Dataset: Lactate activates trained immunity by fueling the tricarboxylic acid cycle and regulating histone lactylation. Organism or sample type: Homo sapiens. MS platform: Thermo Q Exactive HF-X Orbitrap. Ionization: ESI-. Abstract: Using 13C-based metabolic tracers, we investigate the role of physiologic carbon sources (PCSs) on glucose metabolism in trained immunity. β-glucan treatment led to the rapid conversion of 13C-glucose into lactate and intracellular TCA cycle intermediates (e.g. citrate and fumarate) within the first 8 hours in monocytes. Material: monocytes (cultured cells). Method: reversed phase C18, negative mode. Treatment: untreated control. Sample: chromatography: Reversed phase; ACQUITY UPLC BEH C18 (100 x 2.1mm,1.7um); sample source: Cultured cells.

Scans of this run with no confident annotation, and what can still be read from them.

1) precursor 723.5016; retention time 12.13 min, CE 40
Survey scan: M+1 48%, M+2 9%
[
78.9592[9] "O3P-";
184.2393[4];
203.1074[5] "C13H15O2-";
245.1024[4];
279.2337[100] "C18H31O2-";
303.8051[17];
304.3115[5];
353.6783[4];
367.0238[5];
649.9603[5];
723.5028[7] "C41H72O8P- precursor"
]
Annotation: Likely CCCCCC=CCC=CCCCCCCCC(=O)OCC(COP(=O)(O)OCC)OC(=O)CCCCCCCC=CCC=CCCCCC or a close isomer (C41H73O8P, [M-H]-). Class: Glycerophospholipids. (p = 0.81)

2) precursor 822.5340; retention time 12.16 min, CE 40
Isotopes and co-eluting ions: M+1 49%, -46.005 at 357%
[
63.9039[26];
67.0563[26] "C5H7-";
124.8630[25];
204.8305[29];
240.0762[27];
283.2646[65] "C18H35O2-";
303.8030[100];
359.2237[48] "C22H31O4-";
385.2399[26] "C24H33O4-";
387.4020[26] "C28H51-";
404.9777[27];
506.3560[31] "C30H51O4P-•";
517.8415[25];
521.7707[26];
539.2477[30];
539.4260[26] "C32H60O4P-";
560.4600[33];
822.5331[64] "C43H78NNaO10P- precursor"
]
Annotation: Ion formula probably C43H78NNaO10P-. This ion alone may not settle the call. (p = 0.80)

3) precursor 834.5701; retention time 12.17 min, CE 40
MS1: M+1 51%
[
59.0139[10] "C2H3O2-";
78.9592[54] "O3P-";
86.0629[4];
152.9963[4];
168.0437[9] "C4H11NO4P-";
224.0697[8] "C7H15NO5P-";
229.1958[4];
239.2386[9] "C16H31O-";
283.2437[30] "C21H31-";
283.2634[5] "C18H35O2-";
303.7949[10];
327.2109[4];
327.2336[100] "C22H31O2-";
375.2308[4] "C19H36O5P-";
446.3062[6];
464.3154[23] "C23H47NO6P-";
774.5503[84];
774.6310[4]
]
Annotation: Probably PC O-38:7, C46H80NO7P, as [M+HCOO]-. (p = 0.75)

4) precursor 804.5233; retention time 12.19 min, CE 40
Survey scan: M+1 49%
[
59.9329[11];
78.9592[25] "O3P-";
84.8713[11];
98.9250[13];
132.9727[12];
148.1752[12];
211.9316[12];
226.8240[13];
281.2332[15];
281.2492[100] "C18H33O2-";
303.8062[46];
343.2282[86] "C22H31O3-";
364.4217[13];
374.7327[14];
478.2949[15];
510.1022[12];
630.5900[12];
804.5244[81] "C45H75NO9P- precursor"
]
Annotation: Ion C45H75NO9P-, likely [M-H]- of C45H76NO9P; structure open. (p = 0.79)

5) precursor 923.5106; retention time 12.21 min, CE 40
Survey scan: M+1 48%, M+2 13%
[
78.9592[100] "O3P-";
96.9699[6] "H2O4P-";
112.9858[8];
152.9963[19] "C3H6O5P-";
171.0070[40] "C3H8O6P-";
227.0330[3];
279.2334[32] "C18H31O2-";
303.7884[4];
303.8093[5];
306.9997[2];
415.2267[6];
433.2372[2];
437.3854[2];
482.2820[3];
695.4693[9] "C39H68O8P-";
770.2871[2];
923.5086[24] "C45H81O15P2- precursor"
]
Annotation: Ion C45H81O15P2-, likely [M-H]- of C45H82O15P2; structure open. (p = 0.86).
Chance of each structure for C45H82O15P2 [M-H]-: CCCCCC=CCC=CCCCCCCCC(=O)OCC(COP(=O)(O)OCC(O)COP(=O)(O)OCC(O)CO)OC(=O)CCCCCCCC=CCC=CCCCCC (in silico): 0.20 | CCCCCC=CCC=CCCCCCCCC(=O)OCC(O)COP(=O)(O)OCC(O)COP(=O)(O)OCC(O)COC(=O)CCCCCCCC=CCC=CCCCCC: 0.09 | other: 0.71

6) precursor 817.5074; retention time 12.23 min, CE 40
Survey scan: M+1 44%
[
58.9968[6];
78.9593[8] "O3P-";
115.9448[5];
158.8938[5];
279.2336[100] "C18H31O2-";
283.2441[18] "C21H31-";
303.8035[21];
327.2335[39] "C22H31O2-";
376.8697[6];
440.7787[5];
464.1763[5];
509.8767[5];
518.7555[6];
561.1559[6];
610.8219[6];
698.3688[5];
709.3488[5];
817.5073[20] "C46H74O10P- precursor"
]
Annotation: Ion formula probably C46H74O10P-. This scan alone may not settle the call. (p = 0.75)

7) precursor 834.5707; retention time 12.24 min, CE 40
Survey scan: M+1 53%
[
59.0139[6] "C2H3O2-";
78.9591[43] "O3P-";
186.8045[6];
220.9386[6];
229.1973[6] "C17H25-";
239.2378[6] "C16H31O-";
245.8558[5];
283.2440[28] "C21H31-";
303.7963[30];
317.1620[6];
327.2336[100] "C22H31O2-";
359.8873[7];
432.9478[6];
446.3048[7] "C23H45NO5P-";
460.9656[6];
464.3147[19] "C23H47NO6P-";
685.1804[6];
774.5480[77] "C45H77NO7P-"
]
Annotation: Probably PC O-38:7, C46H80NO7P, as [M+HCOO]-. (p = 0.72)

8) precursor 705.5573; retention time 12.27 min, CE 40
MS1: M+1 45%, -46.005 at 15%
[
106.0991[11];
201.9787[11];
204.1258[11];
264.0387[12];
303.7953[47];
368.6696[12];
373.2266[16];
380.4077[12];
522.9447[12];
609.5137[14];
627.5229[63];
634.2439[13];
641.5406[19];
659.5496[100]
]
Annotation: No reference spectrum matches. No confident formula. Precursor loses CH2O2 to 659.5496.

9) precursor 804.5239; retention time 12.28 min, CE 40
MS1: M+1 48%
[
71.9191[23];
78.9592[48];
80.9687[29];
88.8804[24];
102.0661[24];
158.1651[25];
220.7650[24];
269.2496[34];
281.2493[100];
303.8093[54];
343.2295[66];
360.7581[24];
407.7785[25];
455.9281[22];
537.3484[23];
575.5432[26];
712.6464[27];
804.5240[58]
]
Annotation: Probably PE 40:7;O, C45H76NO9P, as [M-H]-.

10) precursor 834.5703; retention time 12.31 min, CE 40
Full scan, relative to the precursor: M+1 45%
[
74.0622[14] "C3H8NO-";
78.9591[42] "O3P-";
123.8650[16];
192.1715[15];
283.2444[18] "C21H31-";
296.9435[15];
303.7873[32];
303.8083[53];
327.2333[100] "C22H31O2-";
348.7145[19];
389.2720[16] "C24H37O4-";
641.1300[18];
774.5488[95] "C45H77NO7P-";
780.4875[18]
]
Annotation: Ion formula probably C47H81NO9P-. (p = 0.79)

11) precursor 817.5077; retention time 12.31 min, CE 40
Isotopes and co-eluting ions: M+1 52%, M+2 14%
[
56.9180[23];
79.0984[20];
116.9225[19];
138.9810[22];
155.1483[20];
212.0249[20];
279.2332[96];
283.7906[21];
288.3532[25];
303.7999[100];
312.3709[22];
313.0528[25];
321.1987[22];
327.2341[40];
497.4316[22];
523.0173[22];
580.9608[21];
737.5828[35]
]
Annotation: Ion formula probably C46H74O10P-. Much of the strong signal is not assigned to this ion.

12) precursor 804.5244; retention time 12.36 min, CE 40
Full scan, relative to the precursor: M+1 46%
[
69.0349[13] "C4H5O-";
78.9592[52] "O3P-";
140.0129[13] "C2H7NO4P-";
207.2141[14];
281.2310[24];
281.2492[79] "C18H33O2-";
288.7896[15];
293.9539[16];
303.8000[77];
327.2341[28] "C22H31O2-";
336.6715[15];
343.2294[66] "C22H31O3-";
348.7661[14];
560.2682[19];
709.9085[16];
804.5190[100] "C45H75NO9P- precursor"
]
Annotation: Ion C45H75NO9P-, likely [M-H]- of C45H76NO9P; structure open. (p = 0.73).
Chance of each structure for C45H76NO9P [M-H]-: CCC=CCC=CCC=CCC=CCC=CCC=CCCC(=O)OC(COC(=O)CCCCCCCCCCCCCCC)COP(=O)(O)OCC(N)C(C)=O: 0.10 | other: 0.90

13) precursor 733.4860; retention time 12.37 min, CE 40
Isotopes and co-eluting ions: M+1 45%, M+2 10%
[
57.9655[13];
78.9591[17] "O3P-";
87.0090[13] "C3H3O3-";
110.9856[19] "CH4O4P-";
165.9585[13];
255.2326[72] "C16H31O2-";
260.8143[17];
281.2492[16] "C18H33O2-";
283.2445[17] "C21H31-";
303.7953[46];
327.2336[100] "C22H31O2-";
569.7958[15];
610.1677[14];
698.4954[13];
733.4901[28] "C42H70O8P- precursor"
]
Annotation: Likely CCC=CCC=CCC=CCC=CCC=CCC=CCCC(=O)OC(COC(=O)CCCCCCCCCCCCCCC)COP(=O)(O)OC or a close isomer (C42H71O8P, [M-H]-). (p = 0.82).
Chance of each structure for C42H71O8P [M-H]-: CCC=CCC=CCC=CCC=CCC=CCC=CCCC(=O)OC(COC(=O)CCCCCCCCCCCCCCC)COP(=O)(O)OC: 0.08 | CCC=CCC=CCC=CCC=CCC=CCC=CCCC(=O)OC(COC(=O)CCCCCCCCCCCCCC)COP(=O)(O)OCC: 0.06 | CCC=CCC=CCC=CCC=CCC=CCCCC(=O)OC(COC(=O)CCCCCCCC=CCCCCCCCC)COP(=O)(O)OC: 0.04 | other: 0.82

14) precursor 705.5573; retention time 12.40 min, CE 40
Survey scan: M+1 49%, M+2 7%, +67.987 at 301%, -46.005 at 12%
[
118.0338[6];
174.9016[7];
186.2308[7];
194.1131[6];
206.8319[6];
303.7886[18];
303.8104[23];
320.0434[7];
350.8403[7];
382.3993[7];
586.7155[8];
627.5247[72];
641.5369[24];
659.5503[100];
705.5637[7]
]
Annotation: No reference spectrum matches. No confident formula. Precursor loses CH2O2 to 659.5503, CH2O2 + H2O to 641.5369.

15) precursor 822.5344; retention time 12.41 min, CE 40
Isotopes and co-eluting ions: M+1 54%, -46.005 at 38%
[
65.9572[12];
78.9591[38] "O3P-";
95.9339[13];
114.0558[14] "C5H8NO2-";
140.0121[16] "C2H7NO4P-";
159.9477[17];
214.9986[14];
279.2323[15] "C18H31O2-";
283.2647[100] "C18H35O2-";
303.7930[53];
359.2230[50] "C22H31O4-";
412.1837[14];
712.7893[14];
822.5319[71] "C45H77NO10P- precursor"
]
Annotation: Ion formula probably C45H77NO10P-. (p = 0.80)

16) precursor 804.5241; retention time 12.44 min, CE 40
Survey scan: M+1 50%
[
61.0859[16];
78.9592[54] "O3P-";
82.0066[21];
153.0930[19] "C9H13O2-";
158.9218[17];
269.2490[35] "C17H33O2-";
281.2496[88] "C18H33O2-";
283.2450[24] "C21H31-";
303.8001[100];
309.3617[18];
327.2336[42] "C22H31O2-";
343.2294[44] "C22H31O3-";
375.2289[20];
480.3080[25];
545.9276[27];
745.0135[19];
804.5239[87] "C45H75NO9P- precursor"
]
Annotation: Ion formula probably C45H75NO9P-. (p = 0.73)

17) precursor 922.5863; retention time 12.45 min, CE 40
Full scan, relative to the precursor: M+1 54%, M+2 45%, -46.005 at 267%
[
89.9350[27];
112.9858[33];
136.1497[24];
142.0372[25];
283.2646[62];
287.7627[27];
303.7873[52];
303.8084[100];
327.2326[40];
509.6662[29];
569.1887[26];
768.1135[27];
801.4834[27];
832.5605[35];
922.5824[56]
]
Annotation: Ion formula probably C48H86NNaO12P-. This ion alone may not settle the call. Much of the strong signal is not assigned to this ion.

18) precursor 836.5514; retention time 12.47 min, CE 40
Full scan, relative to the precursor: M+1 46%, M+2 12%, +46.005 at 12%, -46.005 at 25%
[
72.9050[19];
75.1052[24];
78.9593[76] "O3P-";
106.8982[19];
113.9699[20];
121.0663[23] "C8H9O-";
152.9963[25] "C3H6O5P-";
163.0408[21] "C9H7O3-";
176.8656[22];
241.2172[92] "C15H29O2-";
256.8141[21];
282.0970[19];
283.2453[32];
283.2652[56] "C18H35O2-";
303.7995[90];
327.2336[100] "C22H31O2-";
776.5376[33] "C45H77O8P-•";
791.1026[20]
]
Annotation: Ion formula probably C46H79NO10P-. Class: Glycerophospholipids. (p = 0.76)

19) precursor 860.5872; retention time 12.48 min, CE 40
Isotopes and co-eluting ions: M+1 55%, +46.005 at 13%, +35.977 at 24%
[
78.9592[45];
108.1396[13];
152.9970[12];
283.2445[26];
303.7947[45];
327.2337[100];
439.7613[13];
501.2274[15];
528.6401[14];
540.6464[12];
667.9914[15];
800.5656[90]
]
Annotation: Ion formula probably C49H83NO9P-. This ion alone may not settle the call.

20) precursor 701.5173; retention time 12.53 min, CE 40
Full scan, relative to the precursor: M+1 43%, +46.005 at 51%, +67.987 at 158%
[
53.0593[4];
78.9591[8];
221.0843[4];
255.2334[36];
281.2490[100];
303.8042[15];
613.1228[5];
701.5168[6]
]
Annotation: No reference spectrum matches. Ranked ion formulas (unconfirmed): C39H74O8P- 0.87. The first would be C39H75O8P as [M-H]-. Assuming C39H74O8P-: fragments: 281.2490 C18H33O2-, 255.2334 C16H31O2-, 78.9591 O3P-.

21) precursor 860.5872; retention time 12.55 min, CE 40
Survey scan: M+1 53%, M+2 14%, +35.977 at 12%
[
73.8839[10];
78.9592[62] "O3P-";
111.8925[9];
147.8845[8];
224.0696[12] "C7H15NO5P-";
265.2538[12] "C18H33O-";
283.2439[20] "C21H31-";
303.7918[31];
327.2337[100] "C22H31O2-";
490.3304[11] "C25H49NO6P-";
800.5648[80] "C47H79NO7P-";
818.3935[9]
]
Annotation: Tentatively the lipid PC O-40:8 (C48H82NO7P, [M+HCOO]-). (p = 0.52)

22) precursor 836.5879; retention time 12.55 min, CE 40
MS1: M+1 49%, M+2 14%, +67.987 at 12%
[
59.0139[9] "C2H3O2-";
78.9593[93] "O3P-";
107.8694[9];
152.9963[18] "C3H6O5P-";
239.0181[11];
283.2439[38] "C21H31-";
283.2639[20] "C18H35O2-";
303.7981[34];
327.2337[96] "C22H31O2-";
329.2479[12] "C22H33O2-";
419.2591[11];
465.2367[11];
466.3318[24];
494.4662[12];
497.7000[10];
556.7887[11];
776.5659[100]
]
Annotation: The ion is C47H83NO9P-. (p = 0.99)

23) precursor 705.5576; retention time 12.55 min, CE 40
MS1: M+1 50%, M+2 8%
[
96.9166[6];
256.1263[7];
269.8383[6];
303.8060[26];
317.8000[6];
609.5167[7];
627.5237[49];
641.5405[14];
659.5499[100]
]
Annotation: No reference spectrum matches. Ranked ion formulas (unconfirmed): C38H78N2O7P- 0.24. Precursor loses CH2O2 to 659.5499, CH2O2 + H2O to 641.5405.

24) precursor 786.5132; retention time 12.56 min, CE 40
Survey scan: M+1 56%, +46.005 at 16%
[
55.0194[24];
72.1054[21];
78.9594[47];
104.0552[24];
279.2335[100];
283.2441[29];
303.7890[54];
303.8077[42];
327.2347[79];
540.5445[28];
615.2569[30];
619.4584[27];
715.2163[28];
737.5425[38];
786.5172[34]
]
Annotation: Ion C45H73NO8P-, likely [M-H]- of C45H74NO8P; structure open.

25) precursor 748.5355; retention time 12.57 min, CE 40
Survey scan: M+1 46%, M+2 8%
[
73.9778[5];
78.9592[35] "O3P-";
140.0122[8] "C2H7NO4P-";
189.8111[6];
189.8237[6];
196.9475[5];
283.2433[31] "C21H31-";
303.7992[29];
323.8528[5];
327.2336[100] "C22H31O2-";
328.0385[6];
344.9062[5];
349.9424[6];
396.4771[7];
438.3001[19];
558.4890[6] "C36H64NO3-";
700.1558[7];
748.5345[33] "C43H75NO7P- precursor"
]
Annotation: Tentatively the lipid PE O-38:6 (C43H76NO7P, [M-H]-). (p = 0.52)
